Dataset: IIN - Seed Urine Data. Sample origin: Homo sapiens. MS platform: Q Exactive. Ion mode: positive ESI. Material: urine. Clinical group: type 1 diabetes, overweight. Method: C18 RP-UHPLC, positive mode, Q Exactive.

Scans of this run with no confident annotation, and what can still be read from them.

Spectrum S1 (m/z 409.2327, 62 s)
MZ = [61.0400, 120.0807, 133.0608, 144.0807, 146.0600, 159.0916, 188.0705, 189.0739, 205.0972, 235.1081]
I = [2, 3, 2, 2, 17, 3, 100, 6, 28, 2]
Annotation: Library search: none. Candidate ion formulas, none certain: C21H33N2O6+ (83% of fragment height). If right, neutral C21H32N2O6, [M+H]+. Assuming C21H33N2O6+: fragments: 205.0972 C11H13N2O2+, 188.0705 C11H10NO2+, 146.0600 C9H8NO+.

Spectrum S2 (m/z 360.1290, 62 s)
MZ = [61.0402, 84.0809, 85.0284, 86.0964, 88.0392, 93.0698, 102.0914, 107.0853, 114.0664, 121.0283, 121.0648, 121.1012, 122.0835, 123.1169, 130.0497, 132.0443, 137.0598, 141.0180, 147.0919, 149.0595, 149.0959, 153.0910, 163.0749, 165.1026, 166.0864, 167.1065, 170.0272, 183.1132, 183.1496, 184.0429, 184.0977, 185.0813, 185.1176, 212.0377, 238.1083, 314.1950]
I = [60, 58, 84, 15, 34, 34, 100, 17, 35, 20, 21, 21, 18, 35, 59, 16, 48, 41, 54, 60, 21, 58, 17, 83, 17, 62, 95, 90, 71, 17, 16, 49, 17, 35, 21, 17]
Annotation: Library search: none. No formula scored well. Mass differences fit C6H8O6 to 184.0977. Small ions: 165.1026 C9H13N2O+, 130.0497 C5H8NO3+, 102.0914 C5H12NO+, 85.0284 C4H5O2+, 84.0809 C5H10N+. Often a marker: 84.0809 (lysine or pipecolate immonium); isomers are possible.

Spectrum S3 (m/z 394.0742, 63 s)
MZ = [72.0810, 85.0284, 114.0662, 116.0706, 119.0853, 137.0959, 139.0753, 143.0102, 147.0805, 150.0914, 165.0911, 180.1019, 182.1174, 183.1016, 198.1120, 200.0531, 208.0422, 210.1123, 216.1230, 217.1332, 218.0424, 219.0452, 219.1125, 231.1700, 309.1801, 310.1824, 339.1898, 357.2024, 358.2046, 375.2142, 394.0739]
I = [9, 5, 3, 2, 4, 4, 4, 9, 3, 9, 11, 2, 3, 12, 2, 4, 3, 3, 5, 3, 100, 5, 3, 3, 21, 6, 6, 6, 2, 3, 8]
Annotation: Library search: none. Candidate ion formulas, none certain: C15H17NNaO10+ (69% of fragment height). Mass differences fit C6H8O6 to 218.0424. Small ions: 150.0914 C9H12NO+, 72.0810 C4H10N+.

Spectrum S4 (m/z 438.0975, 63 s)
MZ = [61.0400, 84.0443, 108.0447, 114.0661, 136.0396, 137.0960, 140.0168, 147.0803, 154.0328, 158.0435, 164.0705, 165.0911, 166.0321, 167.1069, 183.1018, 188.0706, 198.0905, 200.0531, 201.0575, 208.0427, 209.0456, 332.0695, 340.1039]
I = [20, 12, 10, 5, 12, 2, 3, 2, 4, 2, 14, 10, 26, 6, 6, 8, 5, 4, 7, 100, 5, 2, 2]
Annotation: Main product ions: 208.0427 C10H10NO2S+, 166.0321 C8H8NOS+, 164.0705 C9H10NO2+, 84.0443 C4H6NO+. Tentatively Deferitazole, COCCOCCOCCOc1cccc(C2=NC(C)(C(=O)O)CS2)c1O (C18H25NO7S, [M+K]+). (p = 0.58).
Candidates for C18H25NO7S [M+K]+, with the chance of each: Deferitazole, COCCOCCOCCOc1cccc(C2=NC(C)(C(=O)O)CS2)c1O, p=58%; other, p=42%

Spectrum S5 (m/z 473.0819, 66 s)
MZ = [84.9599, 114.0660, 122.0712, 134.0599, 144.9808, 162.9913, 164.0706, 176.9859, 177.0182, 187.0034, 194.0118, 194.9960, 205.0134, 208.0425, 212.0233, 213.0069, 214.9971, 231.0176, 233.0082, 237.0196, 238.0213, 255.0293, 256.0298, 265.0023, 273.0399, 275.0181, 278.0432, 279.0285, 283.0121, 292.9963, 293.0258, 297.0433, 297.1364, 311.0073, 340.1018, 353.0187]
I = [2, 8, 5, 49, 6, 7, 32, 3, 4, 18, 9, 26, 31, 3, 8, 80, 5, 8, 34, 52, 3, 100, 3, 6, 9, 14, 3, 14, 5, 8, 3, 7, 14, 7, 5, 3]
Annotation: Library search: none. No formula scored well. Small ions: 122.0712 C6H8N3+, 114.0660 C4H8N3O+.

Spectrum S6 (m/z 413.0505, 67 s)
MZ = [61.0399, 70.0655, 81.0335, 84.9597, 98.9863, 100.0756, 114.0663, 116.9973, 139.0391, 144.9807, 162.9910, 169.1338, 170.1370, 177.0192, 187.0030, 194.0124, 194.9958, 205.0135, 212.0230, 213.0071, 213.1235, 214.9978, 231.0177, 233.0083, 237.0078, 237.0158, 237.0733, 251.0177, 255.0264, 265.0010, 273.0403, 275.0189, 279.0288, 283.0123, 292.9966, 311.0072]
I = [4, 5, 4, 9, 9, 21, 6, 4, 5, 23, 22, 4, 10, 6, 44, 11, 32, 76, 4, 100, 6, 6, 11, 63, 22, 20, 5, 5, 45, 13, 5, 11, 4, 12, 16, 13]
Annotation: Likely metal adduct ion. (p = 0.60)

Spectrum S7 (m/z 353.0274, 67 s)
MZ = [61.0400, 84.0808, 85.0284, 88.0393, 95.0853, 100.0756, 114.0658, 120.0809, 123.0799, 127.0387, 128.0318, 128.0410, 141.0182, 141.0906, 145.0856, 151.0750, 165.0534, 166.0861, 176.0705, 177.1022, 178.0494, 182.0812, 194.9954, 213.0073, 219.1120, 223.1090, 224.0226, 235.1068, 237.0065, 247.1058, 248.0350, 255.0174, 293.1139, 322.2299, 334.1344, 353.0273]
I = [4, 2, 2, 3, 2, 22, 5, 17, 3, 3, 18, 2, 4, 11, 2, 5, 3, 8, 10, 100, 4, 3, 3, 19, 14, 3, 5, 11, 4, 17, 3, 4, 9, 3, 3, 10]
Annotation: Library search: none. No formula scored well. Small ions: 120.0809 C8H10N+, 100.0756 C5H10NO+. Often a marker: 120.0809 (phenylalanine immonium); isomers are possible.

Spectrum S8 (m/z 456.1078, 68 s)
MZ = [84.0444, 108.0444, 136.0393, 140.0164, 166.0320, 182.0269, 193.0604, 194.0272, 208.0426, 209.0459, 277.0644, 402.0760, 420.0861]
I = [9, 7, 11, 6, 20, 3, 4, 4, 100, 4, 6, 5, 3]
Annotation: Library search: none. No formula scored well. Small ions: 108.0444 C6H6NO+, 84.0444 C4H6NO+.
